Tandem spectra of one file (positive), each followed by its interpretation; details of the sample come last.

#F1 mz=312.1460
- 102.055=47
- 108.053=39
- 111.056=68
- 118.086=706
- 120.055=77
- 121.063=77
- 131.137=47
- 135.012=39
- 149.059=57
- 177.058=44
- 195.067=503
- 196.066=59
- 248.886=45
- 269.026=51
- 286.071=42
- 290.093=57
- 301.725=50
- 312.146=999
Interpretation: Candidate ion formulas, none certain: C16H18N5O2+ 0.36. Fragments with one fitting formula: 120.055 C6H6N3+, 118.086 C5H12NO2+, 102.055 C4H8NO2+. Eluted at 115 s.

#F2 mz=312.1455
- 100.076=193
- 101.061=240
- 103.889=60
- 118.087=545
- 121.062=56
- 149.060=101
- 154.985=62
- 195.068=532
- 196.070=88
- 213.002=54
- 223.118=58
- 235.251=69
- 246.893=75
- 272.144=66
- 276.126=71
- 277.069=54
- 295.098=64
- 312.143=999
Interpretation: Best ion formula, uncertain: C15H22NO6+. A better scan would help confirm this. Eluted at 113 s.
Annotated peaks: 312.143 C15H22NO6+ precursor; 223.118 C9H19O6+; 195.068 C13H9NO+•; 149.060 C9H9O2+; 118.087 C5H12NO2+; 100.076 C5H10NO+

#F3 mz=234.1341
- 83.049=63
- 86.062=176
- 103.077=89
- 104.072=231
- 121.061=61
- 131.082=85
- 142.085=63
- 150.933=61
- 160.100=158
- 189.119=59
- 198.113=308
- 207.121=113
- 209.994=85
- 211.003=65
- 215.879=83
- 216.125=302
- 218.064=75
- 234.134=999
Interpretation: [M+H]+ of C10H19NO5; best candidate, uncertain: Hopantenic acid, CC(C)(CO)C(O)C(=O)NCCCC(=O)O. Eluted at 112 s.

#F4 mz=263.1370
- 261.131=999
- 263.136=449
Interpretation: Best ion formula, uncertain: C12H20N2NaO3+. This ion alone may not settle the call. Eluted at 112 s.

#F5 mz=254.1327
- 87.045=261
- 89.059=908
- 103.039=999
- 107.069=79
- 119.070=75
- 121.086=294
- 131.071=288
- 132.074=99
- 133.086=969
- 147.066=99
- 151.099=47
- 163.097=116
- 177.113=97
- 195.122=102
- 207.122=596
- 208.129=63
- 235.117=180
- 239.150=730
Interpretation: Fragments with one fitting formula: 119.070 C5H11O3+, 103.039 C4H7O3+, 89.059 C4H9O2+. Often a marker: 89.059 (polyethylene glycol unit); isomers are possible. Eluted at 114 s.

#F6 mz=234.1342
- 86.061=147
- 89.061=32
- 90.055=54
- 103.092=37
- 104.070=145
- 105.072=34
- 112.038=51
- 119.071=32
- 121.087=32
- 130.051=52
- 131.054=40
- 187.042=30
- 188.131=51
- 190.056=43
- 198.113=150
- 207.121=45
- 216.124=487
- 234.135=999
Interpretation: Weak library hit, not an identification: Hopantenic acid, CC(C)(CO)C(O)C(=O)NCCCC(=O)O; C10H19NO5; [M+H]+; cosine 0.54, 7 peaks. Candidate ion formulas, none certain: C10H20NO5+ 0.87. Top candidate: [M+H]+ of C10H19NO5. Assuming C10H20NO5+: assigned ions: 216.124 C10H18NO4+, 198.113 C10H16NO3+, 119.071 C5H11O3+, 104.070 C4H10NO2+, 90.055 C3H8NO2+, 86.061 C4H8NO+. Neutral losses: H2O to 216.124, 2 H2O to 198.113. Eluted at 113 s.

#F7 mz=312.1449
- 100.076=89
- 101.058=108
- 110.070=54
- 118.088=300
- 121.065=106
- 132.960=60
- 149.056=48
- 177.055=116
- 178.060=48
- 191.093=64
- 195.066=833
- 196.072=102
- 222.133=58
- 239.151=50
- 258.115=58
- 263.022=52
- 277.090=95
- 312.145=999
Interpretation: Best ion formula, uncertain: C15H22NO6+. A better scan would help confirm this. Eluted at 114 s.
Annotated peaks: 312.145 C15H22NO6+ precursor; 195.066 C10H11O4+; 177.055 C10H9O3+; 121.065 C8H9O+; 100.076 C5H10NO+

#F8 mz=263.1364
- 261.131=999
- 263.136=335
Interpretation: Best ion formula, uncertain: C12H20N2NaO3+. This ion alone may not settle the call. Eluted at 111 s.

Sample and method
Species: Homo sapiens
Mass spectrometer: maXis impact HD
Preparation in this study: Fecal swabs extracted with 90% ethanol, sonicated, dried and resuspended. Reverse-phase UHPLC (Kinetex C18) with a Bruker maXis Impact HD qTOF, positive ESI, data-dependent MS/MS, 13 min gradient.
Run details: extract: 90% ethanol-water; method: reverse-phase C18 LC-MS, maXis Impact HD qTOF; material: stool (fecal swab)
Study: American Gut Phase 1 - Metabolomics
